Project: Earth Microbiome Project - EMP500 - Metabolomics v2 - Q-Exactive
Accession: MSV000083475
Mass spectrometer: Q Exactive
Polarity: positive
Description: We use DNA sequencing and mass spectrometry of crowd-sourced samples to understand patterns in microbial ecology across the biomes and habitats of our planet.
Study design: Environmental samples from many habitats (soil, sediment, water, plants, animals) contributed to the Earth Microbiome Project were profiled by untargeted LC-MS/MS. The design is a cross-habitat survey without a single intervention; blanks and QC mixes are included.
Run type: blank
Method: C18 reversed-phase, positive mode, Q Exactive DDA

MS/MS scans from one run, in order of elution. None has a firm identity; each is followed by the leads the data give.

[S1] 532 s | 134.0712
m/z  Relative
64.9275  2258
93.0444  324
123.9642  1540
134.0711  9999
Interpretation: Composition C7H8N3+; not identified further. A better scan would help confirm this.

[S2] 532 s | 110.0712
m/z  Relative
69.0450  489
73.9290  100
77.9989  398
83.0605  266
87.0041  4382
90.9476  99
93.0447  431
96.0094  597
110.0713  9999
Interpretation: Ion C5H8N3+, likely [M+H]+ of C5H7N3; structure open.

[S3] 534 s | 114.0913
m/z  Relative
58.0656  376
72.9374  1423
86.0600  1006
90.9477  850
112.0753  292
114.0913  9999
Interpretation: Composition C6H12NO+; not identified further.

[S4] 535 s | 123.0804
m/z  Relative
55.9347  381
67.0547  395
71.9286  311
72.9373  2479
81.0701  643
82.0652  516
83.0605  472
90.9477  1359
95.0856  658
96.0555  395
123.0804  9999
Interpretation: Ion C8H11O+, likely [M+H]+ of C8H10O; structure open.

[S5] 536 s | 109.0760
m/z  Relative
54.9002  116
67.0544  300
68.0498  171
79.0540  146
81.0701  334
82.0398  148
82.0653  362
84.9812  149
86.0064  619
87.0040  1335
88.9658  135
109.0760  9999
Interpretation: Composition C6H9N2+; not identified further. A better scan would help confirm this.

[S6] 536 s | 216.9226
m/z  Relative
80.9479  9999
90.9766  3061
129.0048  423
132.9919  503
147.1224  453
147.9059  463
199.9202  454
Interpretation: Reads as inorganic or metal-containing ion. (p = 0.65)

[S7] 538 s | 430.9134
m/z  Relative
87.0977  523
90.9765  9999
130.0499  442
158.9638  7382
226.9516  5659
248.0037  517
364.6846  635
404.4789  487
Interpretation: Probably not a sample metabolite as such: salt cluster ion, C6H6O12Na7+. (p = 0.84)

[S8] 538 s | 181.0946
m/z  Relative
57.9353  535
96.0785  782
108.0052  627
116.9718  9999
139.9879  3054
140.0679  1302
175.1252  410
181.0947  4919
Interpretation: Tentative composition C7H14N2NaO2+. Much of the strong signal is not assigned to this ion.

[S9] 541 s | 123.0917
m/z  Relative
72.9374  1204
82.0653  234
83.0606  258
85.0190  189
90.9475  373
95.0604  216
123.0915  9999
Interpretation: Composition C7H11N2+; not identified further. A better scan would help confirm this.

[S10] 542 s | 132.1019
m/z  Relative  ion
60.0811  3264  C3H10N+ (C3H4O2 lost)
62.9294  3867
73.0286  9999  C3H5O2+ (C3H9N lost)
73.9916  276
83.8649  333
88.0042  1130
89.0022  431
89.0608  313
90.9767  1156
91.0289  765
97.0095  701
121.9659  3462
132.1017  7221  C6H14NO2+ precursor
Interpretation: Ion C6H14NO2+, likely [M]+ of C6H14NO2; structure open. Class: Organonitrogen compounds. (p = 0.80).
Structure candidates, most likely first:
- 2-formyloxyethyl(trimethyl)azanium, C[N+](C)(C)CCOC=O as [M]+ 0.26
- Beta-alanine betaine, C[N+](C)(C)CCC(=O)[O-] as [M+H]+ 0.11
- none of these 0.63

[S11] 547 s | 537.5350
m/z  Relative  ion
185.9529  395
278.3400  386
281.2946  2279  C18H37N2+
282.2788  9999  C18H36NO+
299.3058  1932  C18H39N2O+
338.4019  400
414.8663  489
489.0137  469
537.5364  584  C34H69N2O2+ precursor
Interpretation: Likely N-[2-(hexadecanoylamino)ethyl]hexadecanamide, CCCCCCCCCCCCCCCC(=O)NCCNC(=O)CCCCCCCCCCCCCCC or a close isomer (C34H68N2O2, [M+H]+). Class: Fatty Acyls. (p = 0.72).
Structure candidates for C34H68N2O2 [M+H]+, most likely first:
- N-[2-(hexadecanoylamino)ethyl]hexadecanamide, CCCCCCCCCCCCCCCC(=O)NCCNC(=O)CCCCCCCCCCCCCCC 0.72
- 2-hexyl-N-[2-(2-hexyldecanoylamino)ethyl]decanamide, CCCCCCCCC(CCCCCC)C(=O)NCCNC(=O)C(CCCCCC)CCCCCCCC 0.04
- none of these 0.24

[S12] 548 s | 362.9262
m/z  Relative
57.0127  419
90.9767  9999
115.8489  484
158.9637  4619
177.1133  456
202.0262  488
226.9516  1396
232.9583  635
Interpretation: Probably not a sample metabolite as such: salt cluster ion, C5H5O10Na6+. (p = 0.94)

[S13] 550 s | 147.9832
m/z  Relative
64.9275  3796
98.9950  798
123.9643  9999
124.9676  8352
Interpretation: Reads as inorganic or metal-containing ion. (p = 0.80)

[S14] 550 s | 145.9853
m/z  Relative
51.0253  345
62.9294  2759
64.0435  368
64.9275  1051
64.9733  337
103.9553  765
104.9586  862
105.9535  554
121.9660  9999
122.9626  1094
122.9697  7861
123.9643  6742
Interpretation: Reads as inorganic or metal-containing ion. (p = 0.80)

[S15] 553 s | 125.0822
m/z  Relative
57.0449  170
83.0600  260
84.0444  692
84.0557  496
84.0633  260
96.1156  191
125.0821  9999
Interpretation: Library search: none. No formula scored well. Small ions: 84.0557 C3H6N3+, 84.0444 C4H6NO+, 83.0600 C4H7N2+, 57.0449 C2H5N2+. Often a marker: 84.0444 (glutamate or glutamine fragment); isomers are possible.
